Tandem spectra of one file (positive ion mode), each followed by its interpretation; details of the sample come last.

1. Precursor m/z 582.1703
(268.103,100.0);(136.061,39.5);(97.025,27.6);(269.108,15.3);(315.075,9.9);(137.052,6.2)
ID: No confident match or formula. Eluted at 2.7 min.

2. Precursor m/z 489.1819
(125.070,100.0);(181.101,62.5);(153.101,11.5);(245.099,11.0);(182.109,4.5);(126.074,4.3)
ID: Tentative composition C20H33N4O6S2+. Estimated probability 0.81. Eluted at 3.8 min.
Peaks: 125.070 C6H9N2O+; 153.101 C8H13N2O+
Structure candidates for C10H16N2O3S [2M+H]+, most likely first: Cyclo(L-Pro-OMet), C[S+]([O-])CCC1NC(=O)C2CCCN2C1=O: 0.30; other: 0.70

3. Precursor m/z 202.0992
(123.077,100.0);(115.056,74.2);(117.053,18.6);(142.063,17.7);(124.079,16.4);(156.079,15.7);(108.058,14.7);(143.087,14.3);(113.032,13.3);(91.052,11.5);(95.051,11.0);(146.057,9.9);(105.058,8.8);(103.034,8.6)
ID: No annotation. Eluted at 4.2 min.

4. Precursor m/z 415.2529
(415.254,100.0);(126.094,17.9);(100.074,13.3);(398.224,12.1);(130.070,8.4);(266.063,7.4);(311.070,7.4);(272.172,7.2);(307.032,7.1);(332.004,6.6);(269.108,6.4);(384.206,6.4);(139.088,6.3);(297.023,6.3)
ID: Precursor loses NH3 to 398.224, CH5N to 384.206. Fragments with one fitting formula: 139.088 C7H11N2O+. Eluted at 4.1 min.

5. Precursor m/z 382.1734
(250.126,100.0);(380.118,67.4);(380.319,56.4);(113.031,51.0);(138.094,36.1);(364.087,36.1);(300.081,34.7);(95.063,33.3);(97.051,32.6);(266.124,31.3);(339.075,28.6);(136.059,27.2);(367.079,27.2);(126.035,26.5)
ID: No annotation. Eluted at 3.5 min.

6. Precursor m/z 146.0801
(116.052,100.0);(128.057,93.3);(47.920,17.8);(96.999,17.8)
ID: Tentative composition C6H12NO3+. Much of the strong signal is not assigned to this ion. Eluted at 2.0 min.

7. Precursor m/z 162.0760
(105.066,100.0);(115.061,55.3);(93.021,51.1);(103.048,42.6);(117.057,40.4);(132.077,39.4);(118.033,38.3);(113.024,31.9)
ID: Tentative composition C6H12NO4+. Eluted at 2.9 min.

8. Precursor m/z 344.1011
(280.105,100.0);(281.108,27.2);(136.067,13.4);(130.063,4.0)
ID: No annotation. Eluted at 3.0 min.

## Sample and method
Sample origin: Bacteria (unidentified marine isolate)
Mass spectrometer: micrOTOF-Q II
Study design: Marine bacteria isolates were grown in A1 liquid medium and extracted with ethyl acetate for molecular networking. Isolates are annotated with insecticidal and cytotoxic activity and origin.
Sample metadata: extract: ethyl acetate; insecticidal activity class: C; method: C18 reverse phase, ESI positive, micrOTOF-Q II; material: bacterial culture extract; medium: A1 liquid medium
Data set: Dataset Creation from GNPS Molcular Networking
